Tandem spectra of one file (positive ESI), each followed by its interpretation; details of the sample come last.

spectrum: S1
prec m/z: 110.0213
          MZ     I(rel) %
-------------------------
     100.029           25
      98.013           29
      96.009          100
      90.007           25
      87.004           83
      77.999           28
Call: Likely magnesium adduct ion: MgC2H7O2Na+. RT = 2.2 min

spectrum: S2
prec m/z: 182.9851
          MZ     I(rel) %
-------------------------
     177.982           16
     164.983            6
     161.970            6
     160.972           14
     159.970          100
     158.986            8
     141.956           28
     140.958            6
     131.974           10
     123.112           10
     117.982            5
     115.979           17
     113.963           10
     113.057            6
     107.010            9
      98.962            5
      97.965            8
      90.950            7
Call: Likely inorganic or metal-containing ion. RT = 2.2 min

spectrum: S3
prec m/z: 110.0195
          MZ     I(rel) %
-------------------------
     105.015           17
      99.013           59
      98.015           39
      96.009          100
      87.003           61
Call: Likely magnesium adduct ion: MgC2H7O2Na+. This scan alone may not settle the call. RT = 2.2 min

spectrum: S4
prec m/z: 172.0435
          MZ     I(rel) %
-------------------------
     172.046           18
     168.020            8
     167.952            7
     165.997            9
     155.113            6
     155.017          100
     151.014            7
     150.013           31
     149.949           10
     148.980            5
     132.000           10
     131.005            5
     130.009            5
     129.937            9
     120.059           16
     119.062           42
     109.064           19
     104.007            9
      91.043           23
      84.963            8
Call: Best ion formula, uncertain: C7H10NO2S+. RT = 2.4 min

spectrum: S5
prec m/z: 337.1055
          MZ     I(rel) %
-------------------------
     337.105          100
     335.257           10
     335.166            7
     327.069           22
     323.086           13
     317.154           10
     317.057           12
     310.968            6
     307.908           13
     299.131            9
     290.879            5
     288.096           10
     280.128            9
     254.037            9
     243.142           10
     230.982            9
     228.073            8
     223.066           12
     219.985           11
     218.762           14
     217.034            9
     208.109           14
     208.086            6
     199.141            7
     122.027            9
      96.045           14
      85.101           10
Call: Fragments with one fitting formula: 96.045 C5H6NO+, 85.101 C6H13+. RT = 2.1 min

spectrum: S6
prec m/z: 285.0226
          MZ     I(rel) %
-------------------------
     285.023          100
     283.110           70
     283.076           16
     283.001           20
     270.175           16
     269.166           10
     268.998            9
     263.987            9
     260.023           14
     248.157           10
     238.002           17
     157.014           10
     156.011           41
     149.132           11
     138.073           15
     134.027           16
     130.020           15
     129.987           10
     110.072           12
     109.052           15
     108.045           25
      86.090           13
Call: Best ion formula, uncertain: C10H10ClN4O2S+. RT = 2.7 min

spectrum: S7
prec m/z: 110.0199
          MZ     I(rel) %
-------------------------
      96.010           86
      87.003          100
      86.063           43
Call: Likely magnesium adduct ion: MgC2H7O2Na+. This scan alone may not settle the call. RT = 2.1 min

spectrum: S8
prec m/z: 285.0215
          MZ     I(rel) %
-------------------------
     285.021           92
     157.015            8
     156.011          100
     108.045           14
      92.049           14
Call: Tentatively Sulfachloropyridazine, Nc1ccc(S(=O)(=O)Nc2ccc(Cl)nn2)cc1 (C10H9ClN4O2S, [M+H]+). RT = 2.5 min.
Candidates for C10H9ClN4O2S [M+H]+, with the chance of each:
  Sulfachloropyridazine, Nc1ccc(S(=O)(=O)Nc2ccc(Cl)nn2)cc1: 0.59
  Sulfaclozine, Nc1ccc(S(=O)(=O)Nc2cncc(Cl)n2)cc1: 0.04
  not listed: 0.37
Peak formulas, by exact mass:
  92.049: C6H6N+
  108.045: C6H6NO+
  156.011: C6H6NO2S+
  285.021: precursor

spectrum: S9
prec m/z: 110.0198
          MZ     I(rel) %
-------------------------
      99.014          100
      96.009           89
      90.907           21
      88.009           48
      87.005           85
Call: Likely magnesium adduct ion: MgC2H7O2Na+. This scan alone may not settle the call. RT = 2.1 min

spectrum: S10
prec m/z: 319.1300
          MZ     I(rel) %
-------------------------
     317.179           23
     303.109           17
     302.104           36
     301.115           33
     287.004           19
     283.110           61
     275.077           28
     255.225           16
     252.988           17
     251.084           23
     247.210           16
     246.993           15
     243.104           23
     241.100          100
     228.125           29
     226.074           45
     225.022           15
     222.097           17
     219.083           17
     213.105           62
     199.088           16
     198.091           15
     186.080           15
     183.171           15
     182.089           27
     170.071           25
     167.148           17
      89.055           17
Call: Losses from the precursor: NH3 to 302.104, 2 H2O to 283.110. RT = 2.8 min

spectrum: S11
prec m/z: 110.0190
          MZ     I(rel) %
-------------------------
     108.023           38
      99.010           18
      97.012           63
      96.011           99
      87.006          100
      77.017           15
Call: Likely magnesium adduct ion: MgC2H7O2Na+. This scan alone may not settle the call. RT = 2.3 min

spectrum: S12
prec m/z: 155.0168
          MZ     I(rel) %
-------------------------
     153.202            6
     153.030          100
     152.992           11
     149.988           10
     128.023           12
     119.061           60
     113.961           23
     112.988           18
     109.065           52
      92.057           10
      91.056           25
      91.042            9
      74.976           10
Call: Best ion formula, uncertain: C7H7O2S+. Another ion of the same compound would help confirm this. Some main peaks are unassigned, so the spectrum may be mixed. RT = 2.4 min

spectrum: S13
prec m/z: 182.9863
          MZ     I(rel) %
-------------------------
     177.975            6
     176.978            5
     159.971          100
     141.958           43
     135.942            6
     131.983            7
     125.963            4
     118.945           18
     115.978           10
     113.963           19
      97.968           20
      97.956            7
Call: Likely inorganic or metal-containing ion. RT = 2.2 min

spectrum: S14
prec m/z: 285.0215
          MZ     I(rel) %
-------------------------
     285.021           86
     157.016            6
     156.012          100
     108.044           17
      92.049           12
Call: Tentatively Sulfachloropyridazine, Nc1ccc(S(=O)(=O)Nc2ccc(Cl)nn2)cc1 (C10H9ClN4O2S, [M+H]+). RT = 2.5 min.
Candidates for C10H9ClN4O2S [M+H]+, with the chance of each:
  Sulfachloropyridazine, Nc1ccc(S(=O)(=O)Nc2ccc(Cl)nn2)cc1: 0.59
  Sulfaclozine, Nc1ccc(S(=O)(=O)Nc2cncc(Cl)n2)cc1: 0.04
  not listed: 0.37
Peak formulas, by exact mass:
  92.049: C6H6N+
  108.044: C6H6NO+
  156.012: C6H6NO2S+
  285.021: precursor

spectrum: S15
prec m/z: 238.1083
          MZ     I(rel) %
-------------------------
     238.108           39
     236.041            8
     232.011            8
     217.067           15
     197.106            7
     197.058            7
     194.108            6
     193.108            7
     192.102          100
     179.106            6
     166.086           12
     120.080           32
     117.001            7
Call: Best ion formula, uncertain: C12H16NO4+. This spectrum alone may not be enough to confirm it. RT = 2.6 min.
Candidates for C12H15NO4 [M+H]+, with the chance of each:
  N-lactoyl-phenylalanine, CC(O)C(=O)NC(Cc1ccccc1)C(=O)O: 0.20
  3-hydroxypropionyl phenylalanine, O=C(CCO)NC(Cc1ccccc1)C(=O)O: 0.04
  not listed: 0.76
Peak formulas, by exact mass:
  166.086: C9H12NO2+
  179.106: C11H15O2+
  192.102: C11H14NO2+
  238.108: precursor

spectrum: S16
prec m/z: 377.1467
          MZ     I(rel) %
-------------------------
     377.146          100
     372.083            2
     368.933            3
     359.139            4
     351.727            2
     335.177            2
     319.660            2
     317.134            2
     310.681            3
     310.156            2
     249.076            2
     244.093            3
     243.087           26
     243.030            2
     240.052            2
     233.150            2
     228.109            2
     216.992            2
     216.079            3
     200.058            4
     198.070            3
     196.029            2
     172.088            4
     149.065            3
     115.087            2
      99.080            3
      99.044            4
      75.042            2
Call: Likely Riboflavin, Cc1cc2nc3c(=O)[nH]c(=O)nc-3n(CC(O)C(O)C(O)CO)c2cc1C or a close isomer (C17H20N4O6, [M+H]+). This scan alone may not settle the call. RT = 2.1 min.
Candidates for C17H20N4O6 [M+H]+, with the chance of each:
  Riboflavin, Cc1cc2nc3c(=O)[nH]c(=O)nc-3n(CC(O)C(O)C(O)CO)c2cc1C: 0.45
  Cc1ccc2c(nc3c(=O)[nH]c(=O)nc-3n2CC(O)C(O)C(O)CO)c1C: 0.04
  not listed: 0.51
Peak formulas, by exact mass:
  99.044: C5H7O2+
  99.080: C6H11O+
  115.087: C5H11N2O+
  172.088: C10H10N3+
  200.058: C11H8N2O2+•
  240.052: C10H10NO6+
  243.030: C13H7O5+
  244.093: C9H14N3O5+
  249.076: C13H13O5+
  377.146: precursor

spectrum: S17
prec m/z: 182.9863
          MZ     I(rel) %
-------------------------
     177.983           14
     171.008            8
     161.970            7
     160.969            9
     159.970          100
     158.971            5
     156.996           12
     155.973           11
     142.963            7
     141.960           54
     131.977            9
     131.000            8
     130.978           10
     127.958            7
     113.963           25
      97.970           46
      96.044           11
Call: Likely inorganic or metal-containing ion. RT = 2.2 min

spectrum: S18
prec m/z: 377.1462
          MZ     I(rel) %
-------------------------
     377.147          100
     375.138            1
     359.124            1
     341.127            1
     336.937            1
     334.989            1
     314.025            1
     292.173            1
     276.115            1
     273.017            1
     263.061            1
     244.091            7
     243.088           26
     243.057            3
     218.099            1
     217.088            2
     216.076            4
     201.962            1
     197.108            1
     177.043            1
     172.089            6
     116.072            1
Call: Tentatively Riboflavin, Cc1cc2nc3c(=O)[nH]c(=O)nc-3n(CC(O)C(O)C(O)CO)c2cc1C (C17H20N4O6, [M+H]+). RT = 2.1 min.
Candidates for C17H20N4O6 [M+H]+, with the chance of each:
  Riboflavin, Cc1cc2nc3c(=O)[nH]c(=O)nc-3n(CC(O)C(O)C(O)CO)c2cc1C: 0.56
  Cc1ccc2c(nc3c(=O)[nH]c(=O)nc-3n2CC(O)C(O)C(O)CO)c1C: 0.12
  Cc1cc2nc3[nH]c(=O)n(CC(O)C(O)C(O)CO)c(=O)c3nc2cc1C: 0.05
  not listed: 0.27
Peak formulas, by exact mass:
  116.072: C5H10NO2+
  172.089: C12H12O+•
  197.108: C13H13N2+
  216.076: C11H10N3O2+
  217.088: C13H13O3+
  341.127: C17H17N4O4+
  377.147: precursor

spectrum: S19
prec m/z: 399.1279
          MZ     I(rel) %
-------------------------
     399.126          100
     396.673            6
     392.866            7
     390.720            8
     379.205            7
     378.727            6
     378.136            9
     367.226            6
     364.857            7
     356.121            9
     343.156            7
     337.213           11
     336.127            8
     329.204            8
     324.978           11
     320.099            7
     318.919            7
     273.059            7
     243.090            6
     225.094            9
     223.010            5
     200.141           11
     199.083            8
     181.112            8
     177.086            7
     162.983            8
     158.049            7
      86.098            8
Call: Ion formula C17H20N4NaO6+; adduct and structure open. Another ion of the same compound would help confirm this. RT = 2.1 min

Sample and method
Species: Mus musculus
Mass spectrometer: Bruker impact HD (Q-TOF)
Preparation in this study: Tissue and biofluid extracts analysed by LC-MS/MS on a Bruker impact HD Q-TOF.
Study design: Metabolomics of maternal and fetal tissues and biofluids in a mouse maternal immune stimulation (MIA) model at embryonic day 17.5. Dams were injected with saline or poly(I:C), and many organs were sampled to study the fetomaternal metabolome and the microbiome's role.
Time: embryonic day 17.5
Treatment: poly(I:C) (maternal immune stimulation)
Material: fetal intestine
Data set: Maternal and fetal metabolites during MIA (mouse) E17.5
Tags: Microbiome, pregnancy, fetomaternal
